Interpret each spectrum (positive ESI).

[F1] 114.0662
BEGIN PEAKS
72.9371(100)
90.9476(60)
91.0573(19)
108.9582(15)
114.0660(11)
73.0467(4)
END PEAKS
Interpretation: Tentative composition C4H8N3O+. May be an in-source fragment. Much of the strong signal is not assigned to this ion. RT = 7.1 min

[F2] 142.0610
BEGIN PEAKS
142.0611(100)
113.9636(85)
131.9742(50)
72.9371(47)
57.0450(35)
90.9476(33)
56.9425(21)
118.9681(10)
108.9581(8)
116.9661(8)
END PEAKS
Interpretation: Likely inorganic or metal-containing ion. RT = 7.1 min

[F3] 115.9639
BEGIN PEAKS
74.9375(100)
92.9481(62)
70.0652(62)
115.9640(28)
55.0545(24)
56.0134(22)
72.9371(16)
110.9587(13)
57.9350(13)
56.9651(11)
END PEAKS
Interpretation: Probably not a sample metabolite as such: nickel adduct ion, NiC2H4NO+. RT = 7.1 min

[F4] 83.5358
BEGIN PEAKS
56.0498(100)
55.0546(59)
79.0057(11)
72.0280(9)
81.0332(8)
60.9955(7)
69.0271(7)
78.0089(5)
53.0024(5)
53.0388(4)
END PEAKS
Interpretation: No annotation. RT = 7.1 min

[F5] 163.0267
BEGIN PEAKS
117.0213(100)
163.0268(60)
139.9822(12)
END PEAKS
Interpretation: Tentative composition C6H8KN2O+. This ion alone may not settle the call. RT = 7.1 min

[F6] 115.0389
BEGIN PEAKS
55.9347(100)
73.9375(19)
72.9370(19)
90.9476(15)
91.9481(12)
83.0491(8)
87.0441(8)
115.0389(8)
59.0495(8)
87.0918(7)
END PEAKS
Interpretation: Ion formula C5H7O3+; adduct and structure open. This scan alone may not settle the call. Much of the strong signal is not assigned to this ion. RT = 7.1 min

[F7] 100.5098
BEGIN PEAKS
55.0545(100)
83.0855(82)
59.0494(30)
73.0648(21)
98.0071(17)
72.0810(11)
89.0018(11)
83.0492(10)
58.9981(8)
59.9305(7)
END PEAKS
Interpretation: No annotation. RT = 7.1 min

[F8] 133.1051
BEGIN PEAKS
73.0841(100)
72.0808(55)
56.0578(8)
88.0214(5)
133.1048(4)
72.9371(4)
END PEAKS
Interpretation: Tentative composition C6H14NO2+. The selected precursor is its M+1 isotope peak. RT = 7.2 min

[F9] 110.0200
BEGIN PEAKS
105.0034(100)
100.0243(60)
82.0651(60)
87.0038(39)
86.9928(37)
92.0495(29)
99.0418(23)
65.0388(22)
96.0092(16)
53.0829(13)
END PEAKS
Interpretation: Small ions: 65.0388 C5H5+. RT = 7.2 min

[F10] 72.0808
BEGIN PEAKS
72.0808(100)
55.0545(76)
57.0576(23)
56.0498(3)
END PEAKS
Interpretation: Ion formula C4H10N+; adduct and structure open. RT = 7.2 min.
Fragment ions: 55.0545: C4H7+ (loss of NH3) | 56.0498: C3H6N+ (loss of CH4) | 72.0808: C4H10N+ precursor

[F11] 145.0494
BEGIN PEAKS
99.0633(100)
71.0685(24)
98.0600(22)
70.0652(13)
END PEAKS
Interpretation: Unknown. RT = 7.2 min

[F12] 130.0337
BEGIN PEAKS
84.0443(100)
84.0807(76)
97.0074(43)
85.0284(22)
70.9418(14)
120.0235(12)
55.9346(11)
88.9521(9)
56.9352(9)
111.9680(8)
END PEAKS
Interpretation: Small ions: 84.0443 C4H6NO+. RT = 7.2 min

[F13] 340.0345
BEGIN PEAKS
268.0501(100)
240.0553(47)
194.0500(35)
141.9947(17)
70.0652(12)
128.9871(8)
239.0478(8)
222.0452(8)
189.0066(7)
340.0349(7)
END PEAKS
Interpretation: Probably not a sample metabolite as such: iron adduct ion, FeC12H16N2O6+. RT = 7.2 min

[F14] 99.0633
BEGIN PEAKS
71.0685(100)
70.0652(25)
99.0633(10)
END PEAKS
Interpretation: Tentative composition C5H8NO+. The selected precursor is its M+1 isotope peak. RT = 7.2 min

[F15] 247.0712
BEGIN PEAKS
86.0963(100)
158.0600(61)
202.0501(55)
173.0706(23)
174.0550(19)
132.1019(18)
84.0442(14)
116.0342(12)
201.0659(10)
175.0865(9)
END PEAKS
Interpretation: Likely formula C12H10N2O4 ([M+H]+, ion C12H11N2O4+). RT = 7.2 min.
Ranked candidates for C12H10N2O4 [M+H]+: O=C1NC2(C(=O)O)CCC(=O)N2c2ccccc21: 15% | other: 85%
Fragment ions: 84.0442: C4H6NO+ | 116.0342: C4H6NO3+ | 158.0600: C10H8NO+ (loss of C2H3NO3) | 173.0706: C10H9N2O+ (loss of C2H2O3) | 174.0550: C10H8NO2+ (loss of C2H3NO2) | 175.0865: C10H11N2O+ (loss of C2O3) | 201.0659: C11H9N2O2+ (loss of CH2O2) | 202.0501: C11H8NO3+ (loss of CH3NO)

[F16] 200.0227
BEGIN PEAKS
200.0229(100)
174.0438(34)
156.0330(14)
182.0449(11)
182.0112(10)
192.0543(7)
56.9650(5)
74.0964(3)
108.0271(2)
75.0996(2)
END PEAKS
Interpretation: Probably not a sample metabolite as such: calcium adduct ion, CaC6H10NO4+. RT = 7.2 min

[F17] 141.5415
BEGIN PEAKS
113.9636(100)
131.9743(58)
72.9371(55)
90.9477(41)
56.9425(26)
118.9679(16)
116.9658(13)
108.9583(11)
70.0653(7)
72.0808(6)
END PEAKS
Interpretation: Likely inorganic or metal-containing ion. RT = 7.3 min

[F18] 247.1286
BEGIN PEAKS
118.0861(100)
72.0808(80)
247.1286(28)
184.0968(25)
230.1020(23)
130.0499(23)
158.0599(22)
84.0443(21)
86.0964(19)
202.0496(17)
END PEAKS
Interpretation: [M+H]+ of C10H18N2O5; best candidate, uncertain: gamma-glutamylvaline, CC(C)C(NC(=O)CCC(N)C(=O)O)C(=O)O. Likely class: Carboxylic acids and derivatives. RT = 7.3 min.
Ranked candidates for C10H18N2O5 [M+H]+: gamma-glutamylvaline, CC(C)C(NC(=O)CCC(N)C(=O)O)C(=O)O: 68% | 2-amino-5-[[(1S)-1-carboxybutyl]amino]-5-oxopentanoic acid, CCCC(NC(=O)CCC(N)C(=O)O)C(=O)O: 4% | other: 28%
Fragment ions: 72.0808: C4H10N+ | 84.0443: C4H6NO+ | 86.0964: C5H12N+ | 118.0861: C5H12NO2+ | 130.0499: C5H8NO3+ | 158.0599: C10H8NO+ (loss of H11NO4) | 184.0968: C9H14NO3+ (loss of CH5NO2) | 230.1020: C10H16NO5+ (loss of NH3) | 247.1286: C10H19N2O5+ precursor

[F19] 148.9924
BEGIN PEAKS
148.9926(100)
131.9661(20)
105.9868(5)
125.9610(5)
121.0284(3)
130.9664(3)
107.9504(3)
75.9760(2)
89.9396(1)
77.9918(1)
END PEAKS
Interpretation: Likely inorganic or metal-containing ion. RT = 7.3 min

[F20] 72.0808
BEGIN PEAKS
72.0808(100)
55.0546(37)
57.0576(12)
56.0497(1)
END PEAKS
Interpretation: Ion formula C4H10N+; adduct and structure open. May be an in-source fragment. RT = 7.3 min.
Fragment ions: 55.0546: C4H7+ (loss of NH3) | 56.0497: C3H6N+ (loss of CH4) | 72.0808: C4H10N+ precursor

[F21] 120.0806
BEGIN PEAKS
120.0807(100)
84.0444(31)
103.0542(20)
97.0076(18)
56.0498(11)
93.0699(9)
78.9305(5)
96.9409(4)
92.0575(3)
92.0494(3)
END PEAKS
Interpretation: Ion formula C8H10N+; adduct and structure open. RT = 7.3 min

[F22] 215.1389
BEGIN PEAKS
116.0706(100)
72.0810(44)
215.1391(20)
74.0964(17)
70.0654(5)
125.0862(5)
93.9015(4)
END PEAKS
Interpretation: Likely Valylproline, CC(C)C(N)C(=O)N1CCCC1C(=O)O or a close isomer (C10H18N2O3, [M+H]+). Likely class: Carboxylic acids and derivatives. RT = 7.3 min.
Ranked candidates for C10H18N2O3 [M+H]+: Valylproline, CC(C)C(N)C(=O)N1CCCC1C(=O)O: 75% | other: 25%
Fragment ions: 70.0654: C4H8N+ | 72.0810: C4H10N+ | 74.0964: C4H12N+ | 116.0706: C5H10NO2+ (loss of C5H9NO) | 215.1391: C10H19N2O3+ precursor

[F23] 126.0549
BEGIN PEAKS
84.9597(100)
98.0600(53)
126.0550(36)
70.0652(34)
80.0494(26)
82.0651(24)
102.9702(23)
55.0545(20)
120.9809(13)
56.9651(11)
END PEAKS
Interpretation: Ion formula C6H8NO2+; adduct and structure open. RT = 7.3 min.
Fragment ions: 55.0545: C4H7+ (loss of C2HNO2) | 70.0652: C4H8N+ (loss of C2O2) | 80.0494: C5H6N+ (loss of CH2O2) | 82.0651: C5H8N+ (loss of CO2) | 98.0600: C5H8NO+ (loss of CO) | 126.0550: C6H8NO2+ precursor

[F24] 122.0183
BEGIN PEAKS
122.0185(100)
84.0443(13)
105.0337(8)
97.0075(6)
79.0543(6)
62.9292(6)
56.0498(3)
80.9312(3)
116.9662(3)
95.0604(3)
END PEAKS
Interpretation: Unassigned. RT = 7.3 min

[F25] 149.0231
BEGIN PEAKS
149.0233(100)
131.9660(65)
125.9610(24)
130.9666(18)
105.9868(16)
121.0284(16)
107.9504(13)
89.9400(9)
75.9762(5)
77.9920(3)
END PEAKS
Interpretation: Tentative composition C8H5O3+. RT = 7.3 min

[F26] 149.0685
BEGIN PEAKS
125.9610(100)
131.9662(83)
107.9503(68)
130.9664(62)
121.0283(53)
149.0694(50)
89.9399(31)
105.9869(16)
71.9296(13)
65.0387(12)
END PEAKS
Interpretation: Ion formula C6H10N2NaO+; adduct and structure open. This ion alone may not settle the call. RT = 7.3 min

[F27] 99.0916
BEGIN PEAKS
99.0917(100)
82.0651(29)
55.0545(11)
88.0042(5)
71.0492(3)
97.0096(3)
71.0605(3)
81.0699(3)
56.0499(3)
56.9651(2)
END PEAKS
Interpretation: Likely formula C5H10N2 ([M+H]+, ion C5H11N2+). RT = 7.3 min.
Fragment ions: 55.0545: C4H7+ (loss of CH4N2) | 56.0499: C3H6N+ (loss of C2H5N) | 71.0605: C3H7N2+ (loss of C2H4) | 82.0651: C5H8N+ (loss of NH3) | 99.0917: C5H11N2+ precursor

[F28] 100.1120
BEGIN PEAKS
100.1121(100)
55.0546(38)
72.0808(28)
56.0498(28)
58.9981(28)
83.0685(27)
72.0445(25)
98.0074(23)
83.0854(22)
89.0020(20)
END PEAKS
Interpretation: Likely formula C6H13N ([M+H]+, ion C6H14N+). RT = 7.4 min

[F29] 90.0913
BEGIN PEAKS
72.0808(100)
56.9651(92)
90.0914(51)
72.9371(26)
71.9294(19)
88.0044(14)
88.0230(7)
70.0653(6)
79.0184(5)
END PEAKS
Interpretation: [M+H]+ of C4H11NO, probably Dimethylethanolamine, CN(C)CCO. RT = 7.4 min

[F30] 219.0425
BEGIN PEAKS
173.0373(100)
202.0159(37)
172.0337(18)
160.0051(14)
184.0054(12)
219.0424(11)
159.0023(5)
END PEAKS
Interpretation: Probably not a sample metabolite as such: iron adduct ion, FeC6H15N2O3+. RT = 7.4 min

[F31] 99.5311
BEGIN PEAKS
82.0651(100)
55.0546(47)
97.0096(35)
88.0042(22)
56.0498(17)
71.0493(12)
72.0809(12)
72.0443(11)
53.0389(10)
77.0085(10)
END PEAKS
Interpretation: No annotation. RT = 7.4 min

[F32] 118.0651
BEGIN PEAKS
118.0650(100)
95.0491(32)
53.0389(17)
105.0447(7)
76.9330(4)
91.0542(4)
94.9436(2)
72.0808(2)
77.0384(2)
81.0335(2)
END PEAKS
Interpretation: Tentative composition C8H8N+. RT = 7.4 min

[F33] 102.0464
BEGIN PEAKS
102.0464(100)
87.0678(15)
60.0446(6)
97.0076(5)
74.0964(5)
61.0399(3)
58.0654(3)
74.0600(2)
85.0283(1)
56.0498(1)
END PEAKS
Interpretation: No annotation. RT = 7.4 min

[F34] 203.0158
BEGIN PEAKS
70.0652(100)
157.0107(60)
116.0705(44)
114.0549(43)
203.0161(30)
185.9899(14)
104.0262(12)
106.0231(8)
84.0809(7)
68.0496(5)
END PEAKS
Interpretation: Losses from the precursor: NH3 to 185.9899, CH2O2 to 157.0107. RT = 7.4 min

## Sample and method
Source: Homo sapiens
Preparation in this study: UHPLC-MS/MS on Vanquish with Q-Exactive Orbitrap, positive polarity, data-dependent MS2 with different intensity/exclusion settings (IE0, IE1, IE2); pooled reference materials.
Run details: material: serum; method: LC-MS/MS positive, data-dependent MS2 setting IE1
Title: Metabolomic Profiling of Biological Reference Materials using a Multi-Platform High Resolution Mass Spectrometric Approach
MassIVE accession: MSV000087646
